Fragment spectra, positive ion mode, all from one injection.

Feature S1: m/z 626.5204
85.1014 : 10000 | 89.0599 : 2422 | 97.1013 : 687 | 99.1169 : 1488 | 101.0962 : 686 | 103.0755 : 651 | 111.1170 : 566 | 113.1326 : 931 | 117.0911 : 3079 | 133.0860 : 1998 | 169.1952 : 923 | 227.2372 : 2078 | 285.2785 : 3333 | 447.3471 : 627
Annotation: Tentative composition C33H72NO9+. Confidence 0.54. Retention 6.0 min.
Ranked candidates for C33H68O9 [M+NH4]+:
  CCCCCCCCCCOCC(C)OCC(C)OCC(C)OCC(C)OCC(C)OCC(C)OCCOCCOC (in silico): 8%
  CCCCCCCCCCOCC(C)OCC(C)OCC(C)OCC(C)OCC(C)OCC(C)OCC(C)OCCO (in silico): 4%
  not listed: 88%
Assigned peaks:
  285.2785 = C18H37O2+
  227.2372 = C15H31O+
  169.1952 = C12H25+
  117.0911 = C6H13O2+
  113.1326 = C8H17+
  111.1170 = C8H15+
  103.0755 = C5H11O2+
  101.0962 = C6H13O+
  99.1169 = C7H15+
  97.1013 = C7H13+
  85.1014 = C6H13+

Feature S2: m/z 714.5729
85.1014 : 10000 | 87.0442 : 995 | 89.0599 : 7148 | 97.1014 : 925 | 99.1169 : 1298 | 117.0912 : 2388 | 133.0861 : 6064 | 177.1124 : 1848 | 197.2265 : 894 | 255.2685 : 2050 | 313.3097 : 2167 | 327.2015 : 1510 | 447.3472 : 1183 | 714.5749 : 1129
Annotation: Tentatively CCCCCCCCCCCCCCCCCOCCOCCOCCOCCOCCOCCOCCOCCOCCOCCO or a related isomer (C37H76O11, [M+NH4]+). Likely class: Organooxygen compounds. Confidence 0.51. Retention 6.0 min.
Assigned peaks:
  714.5749 = precursor
  327.2015 = C14H31O8+
  313.3097 = C20H41O2+
  255.2685 = C17H35O+
  197.2265 = C14H29+
  117.0912 = C6H13O2+
  99.1169 = C7H15+
  97.1014 = C7H13+
  87.0442 = C4H7O2+
  85.1014 = C6H13+

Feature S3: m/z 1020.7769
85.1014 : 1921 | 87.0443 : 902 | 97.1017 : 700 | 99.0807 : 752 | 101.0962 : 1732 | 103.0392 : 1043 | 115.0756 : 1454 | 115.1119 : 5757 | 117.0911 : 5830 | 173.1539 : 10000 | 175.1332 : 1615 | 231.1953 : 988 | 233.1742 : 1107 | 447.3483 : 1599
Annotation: Tentative composition C52H110NO17+. Confidence 0.64. Retention 6.1 min.
Ranked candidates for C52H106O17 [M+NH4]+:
  CCCCOCC(C)OCC(C)OCC(C)OCC(C)OCC(C)OCC(C)OCC(C)OCC(C)OCC(C)OCC(C)OCC(C)OCC(C)OCC(C)OCC(C)OCC(C)OCC(C)O: 48%
  not listed: 52%
Assigned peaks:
  447.3483 = C28H47O4+
  233.1742 = C12H25O4+
  231.1953 = C13H27O3+
  175.1332 = C9H19O3+
  173.1539 = C10H21O2+
  117.0911 = C6H13O2+
  115.1119 = C7H15O+
  115.0756 = C6H11O2+
  103.0392 = C4H7O3+
  101.0962 = C6H13O+
  99.0807 = C6H11O+
  97.1017 = C7H13+
  87.0443 = C4H7O2+
  85.1014 = C6H13+

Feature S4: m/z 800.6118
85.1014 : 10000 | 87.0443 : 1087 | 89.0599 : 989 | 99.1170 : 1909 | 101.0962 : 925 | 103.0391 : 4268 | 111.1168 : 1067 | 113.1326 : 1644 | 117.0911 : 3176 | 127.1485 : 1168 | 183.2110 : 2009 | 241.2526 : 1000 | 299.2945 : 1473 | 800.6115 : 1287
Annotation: By mass alone: 127.1485 C9H19+, 113.1326 C8H17+, 111.1168 C8H15+, 103.0391 C4H7O3+, 99.1170 C7H15+, 89.0599 C4H9O2+, 87.0443 C4H7O2+, 85.1014 C6H13+. Formula: undetermined. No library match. Retention 6.1 min.

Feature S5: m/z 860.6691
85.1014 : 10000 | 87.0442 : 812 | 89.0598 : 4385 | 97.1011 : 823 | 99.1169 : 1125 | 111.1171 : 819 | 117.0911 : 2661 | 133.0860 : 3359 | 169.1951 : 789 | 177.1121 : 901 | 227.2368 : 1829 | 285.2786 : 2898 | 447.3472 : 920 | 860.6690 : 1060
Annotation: Tentatively CCCCCCCCCCCCCCCCCCOCCOCCOCCOCCOCCOCCOCCOCCOCCOCCOCCOCCOCCO or a related isomer (C44H90O14, [M+NH4]+). Confidence 0.51. Retention 6.1 min.
Assigned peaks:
  860.6690 = precursor
  447.3472 = C28H47O4+
  285.2786 = C18H37O2+
  227.2368 = C15H31O+
  177.1121 = C8H17O4+
  169.1951 = C12H25+
  133.0860 = C6H13O3+
  117.0911 = C6H13O2+
  111.1171 = C8H15+
  99.1169 = C7H15+
  97.1011 = C7H13+
  89.0598 = C4H9O2+
  87.0442 = C4H7O2+
  85.1014 = C6H13+

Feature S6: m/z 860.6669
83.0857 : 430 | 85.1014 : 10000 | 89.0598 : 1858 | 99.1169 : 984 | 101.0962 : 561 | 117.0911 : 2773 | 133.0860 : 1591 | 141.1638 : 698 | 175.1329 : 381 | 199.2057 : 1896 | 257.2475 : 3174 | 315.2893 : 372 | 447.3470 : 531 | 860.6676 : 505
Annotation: Tentatively CCCCCCCCCCCCCCCCCCOCCOCCOCCOCCOCCOCCOCCOCCOCCOCCOCCOCCOCCO or a related isomer (C44H90O14, [M+NH4]+). Likely class: Organooxygen compounds. This scan alone may not settle the call. Confidence 0.51. Retention 6.0 min.
Assigned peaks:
  860.6676 = precursor
  447.3470 = C28H47O4+
  257.2475 = C16H33O2+
  199.2057 = C13H27O+
  141.1638 = C10H21+
  133.0860 = C6H13O3+
  117.0911 = C6H13O2+
  101.0962 = C6H13O+
  99.1169 = C7H15+
  89.0598 = C4H9O2+
  85.1014 = C6H13+
  83.0857 = C6H11+

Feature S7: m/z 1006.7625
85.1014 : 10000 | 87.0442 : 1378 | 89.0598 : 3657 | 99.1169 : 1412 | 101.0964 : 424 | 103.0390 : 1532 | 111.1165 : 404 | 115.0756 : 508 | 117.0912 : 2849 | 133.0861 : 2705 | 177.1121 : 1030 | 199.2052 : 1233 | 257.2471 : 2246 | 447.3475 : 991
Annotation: By mass alone: 103.0390 C4H7O3+, 99.1169 C7H15+, 89.0598 C4H9O2+, 87.0442 C4H7O2+, 85.1014 C6H13+. Possible markers: 89.0598 (polyethylene glycol unit). Formula: undetermined. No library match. Retention 6.1 min.

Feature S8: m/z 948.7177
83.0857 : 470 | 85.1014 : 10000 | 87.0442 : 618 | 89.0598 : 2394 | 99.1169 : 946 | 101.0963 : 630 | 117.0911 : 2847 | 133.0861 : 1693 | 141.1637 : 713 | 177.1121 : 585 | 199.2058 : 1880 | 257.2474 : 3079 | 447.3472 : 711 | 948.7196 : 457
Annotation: C48H102NO16+; most likely C48H98O16 as [M+NH4]+. No structure assigned. This scan alone may not settle the call. Confidence 0.81. Retention 6.0 min.
Ranked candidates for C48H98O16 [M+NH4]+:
  CCCCCCCCCCCCCCCCCCOCCOCCOCCOCCOCCOCCOCCOCCOCCOCCOCCOCCOCCOCCOCCO: 39%
  not listed: 61%
Assigned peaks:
  948.7196 = precursor
  447.3472 = C28H47O4+
  257.2474 = C16H33O2+
  199.2058 = C13H27O+
  177.1121 = C8H17O4+
  141.1637 = C10H21+
  133.0861 = C6H13O3+
  117.0911 = C6H13O2+
  101.0963 = C6H13O+
  99.1169 = C7H15+
  89.0598 = C4H9O2+
  87.0442 = C4H7O2+
  85.1014 = C6H13+
  83.0857 = C6H11+

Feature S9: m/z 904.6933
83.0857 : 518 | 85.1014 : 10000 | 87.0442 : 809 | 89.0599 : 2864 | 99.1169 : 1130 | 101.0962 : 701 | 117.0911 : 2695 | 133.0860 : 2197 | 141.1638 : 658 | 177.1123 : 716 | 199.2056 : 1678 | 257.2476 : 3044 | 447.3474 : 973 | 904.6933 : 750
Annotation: Tentative composition C46H98NO15+. Confidence 0.61. Retention 6.0 min.
Ranked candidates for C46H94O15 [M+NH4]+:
  CCCCCCCCCCOCC(C)OCC(C)OCC(C)OCC(C)OCC(C)OCC(C)OCC(C)OCC(C)OCCOCCOCCOCCOCCOCCO (in silico): 16%
  not listed: 84%
Assigned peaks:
  904.6933 = precursor
  447.3474 = C28H47O4+
  257.2476 = C16H33O2+
  199.2056 = C13H27O+
  177.1123 = C8H17O4+
  141.1638 = C10H21+
  133.0860 = C6H13O3+
  117.0911 = C6H13O2+
  101.0962 = C6H13O+
  99.1169 = C7H15+
  89.0599 = C4H9O2+
  87.0442 = C4H7O2+
  85.1014 = C6H13+
  83.0857 = C6H11+

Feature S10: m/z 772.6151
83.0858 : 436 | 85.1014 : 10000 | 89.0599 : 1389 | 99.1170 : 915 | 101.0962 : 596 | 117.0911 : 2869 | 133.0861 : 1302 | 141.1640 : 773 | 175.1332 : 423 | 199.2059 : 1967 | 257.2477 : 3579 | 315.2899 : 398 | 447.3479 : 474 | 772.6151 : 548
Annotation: Tentative composition C40H86NO12+. Confidence 0.58. Retention 6.0 min.
Ranked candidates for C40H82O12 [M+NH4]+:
  CCCCCCCCCCOCC(C)OCC(C)OCC(C)OCC(C)OCC(C)OCC(C)OCC(C)OCC(C)OCCOCCOCCO (in silico): 19%
  not listed: 81%
Assigned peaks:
  772.6151 = precursor
  257.2477 = C16H33O2+
  199.2059 = C13H27O+
  175.1332 = C9H19O3+
  141.1640 = C10H21+
  133.0861 = C6H13O3+
  117.0911 = C6H13O2+
  101.0962 = C6H13O+
  99.1170 = C7H15+
  89.0599 = C4H9O2+
  85.1014 = C6H13+
  83.0858 = C6H11+

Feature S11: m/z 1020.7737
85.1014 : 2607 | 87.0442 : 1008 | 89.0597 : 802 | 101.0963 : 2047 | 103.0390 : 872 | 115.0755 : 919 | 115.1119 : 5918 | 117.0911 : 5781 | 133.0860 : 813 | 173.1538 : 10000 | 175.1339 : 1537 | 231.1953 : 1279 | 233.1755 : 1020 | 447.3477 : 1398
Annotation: Tentative composition C52H110NO17+. Confidence 0.64. Retention 6.1 min.
Ranked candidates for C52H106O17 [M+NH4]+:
  CCCCOCC(C)OCC(C)OCC(C)OCC(C)OCC(C)OCC(C)OCC(C)OCC(C)OCC(C)OCC(C)OCC(C)OCC(C)OCC(C)OCC(C)OCC(C)OCC(C)O: 48%
  not listed: 52%
Assigned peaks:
  447.3477 = C28H47O4+
  233.1755 = C12H25O4+
  231.1953 = C13H27O3+
  175.1339 = C9H19O3+
  173.1538 = C10H21O2+
  133.0860 = C6H13O3+
  117.0911 = C6H13O2+
  115.1119 = C7H15O+
  115.0755 = C6H11O2+
  103.0390 = C4H7O3+
  101.0963 = C6H13O+
  89.0597 = C4H9O2+
  87.0442 = C4H7O2+
  85.1014 = C6H13+

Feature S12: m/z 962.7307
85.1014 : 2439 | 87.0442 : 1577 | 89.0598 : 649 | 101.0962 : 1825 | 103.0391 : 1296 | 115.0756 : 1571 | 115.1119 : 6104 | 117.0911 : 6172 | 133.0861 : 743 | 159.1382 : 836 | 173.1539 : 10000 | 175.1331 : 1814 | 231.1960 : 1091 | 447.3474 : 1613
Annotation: Tentative composition C49H104NO16+. Confidence 0.50. Retention 6.0 min.
Ranked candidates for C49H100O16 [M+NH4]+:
  CCCCOCC(C)OCC(C)OCC(C)OCC(C)OCC(C)OCC(C)OCC(C)OCC(C)OCC(C)OCC(C)OCC(C)OCC(C)OCC(C)OCC(C)OCC(C)O (in silico): 13%
  not listed: 87%
Assigned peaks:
  447.3474 = C28H47O4+
  231.1960 = C13H27O3+
  175.1331 = C9H19O3+
  173.1539 = C10H21O2+
  159.1382 = C9H19O2+
  133.0861 = C6H13O3+
  117.0911 = C6H13O2+
  115.1119 = C7H15O+
  115.0756 = C6H11O2+
  103.0391 = C4H7O3+
  101.0962 = C6H13O+
  89.0598 = C4H9O2+
  87.0442 = C4H7O2+
  85.1014 = C6H13+

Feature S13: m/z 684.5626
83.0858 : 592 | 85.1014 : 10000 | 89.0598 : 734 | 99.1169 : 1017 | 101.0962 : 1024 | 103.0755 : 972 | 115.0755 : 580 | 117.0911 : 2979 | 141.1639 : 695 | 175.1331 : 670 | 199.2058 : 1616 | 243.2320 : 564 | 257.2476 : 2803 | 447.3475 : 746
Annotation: C36H78NO10+; most likely C36H74O10 as [M+NH4]+. No structure assigned. Confidence 0.78. Retention 6.0 min.
Ranked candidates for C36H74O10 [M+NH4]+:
  CCCCCCCCCCOCC(C)OCC(C)OCC(C)OCC(C)OCC(C)OCC(C)OCC(C)OCCOCCOC (in silico): 7%
  CCCCCCCCCCCCOCC(C)OCC(C)OCC(C)OCC(C)OCC(C)OCC(C)OCCOCCOCCO: 5%
  not listed: 88%
Assigned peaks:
  257.2476 = C16H33O2+
  243.2320 = C15H31O2+
  199.2058 = C13H27O+
  175.1331 = C9H19O3+
  141.1639 = C10H21+
  117.0911 = C6H13O2+
  115.0755 = C6H11O2+
  103.0755 = C5H11O2+
  101.0962 = C6H13O+
  99.1169 = C7H15+
  85.1014 = C6H13+
  83.0858 = C6H11+

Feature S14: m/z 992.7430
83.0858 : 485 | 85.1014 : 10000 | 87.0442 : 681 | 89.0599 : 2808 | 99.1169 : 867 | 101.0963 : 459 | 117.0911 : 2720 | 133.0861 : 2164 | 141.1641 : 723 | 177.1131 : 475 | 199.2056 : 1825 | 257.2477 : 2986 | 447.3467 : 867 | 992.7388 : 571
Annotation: C50H106NO17+; most likely C50H102O17 as [M+NH4]+. No structure assigned. This scan alone may not settle the call. Confidence 0.85. Retention 6.0 min.
Ranked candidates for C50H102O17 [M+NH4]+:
  CCCCCCCCCCCCCCCCCCOCCOCCOCCOCCOCCOCCOCCOCCOCCOCCOCCOCCOCCOCCOCCOCCO: 42%
  CC(C)CCCCCCCCCCCCCCCOCCOCCOCCOCCOCCOCCOCCOCCOCCOCCOCCOCCOCCOCCOCCOCCO: 4%
  not listed: 54%
Assigned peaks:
  992.7388 = precursor
  447.3467 = C28H47O4+
  257.2477 = C16H33O2+
  199.2056 = C13H27O+
  177.1131 = C8H17O4+
  141.1641 = C10H21+
  133.0861 = C6H13O3+
  117.0911 = C6H13O2+
  101.0963 = C6H13O+
  99.1169 = C7H15+
  89.0599 = C4H9O2+
  87.0442 = C4H7O2+
  85.1014 = C6H13+
  83.0858 = C6H11+

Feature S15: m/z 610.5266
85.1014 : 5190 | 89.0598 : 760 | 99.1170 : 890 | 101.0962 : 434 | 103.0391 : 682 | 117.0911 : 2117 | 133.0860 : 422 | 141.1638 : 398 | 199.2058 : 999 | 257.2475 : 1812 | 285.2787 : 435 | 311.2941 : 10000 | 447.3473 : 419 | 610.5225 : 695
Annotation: By mass alone: 103.0391 C4H7O3+, 99.1170 C7H15+, 89.0598 C4H9O2+, 85.1014 C6H13+. Formula: undetermined. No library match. Retention 6.0 min.

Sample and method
Species: Amycolatopsis
MS platform: Q-Exactive
Study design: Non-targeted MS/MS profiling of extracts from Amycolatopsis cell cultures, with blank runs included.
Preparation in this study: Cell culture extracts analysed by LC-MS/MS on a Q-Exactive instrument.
This injection: material: cell culture extract; method: Q-Exactive LC-MS/MS
Data set: Amycolatopsis Extracts
Accession: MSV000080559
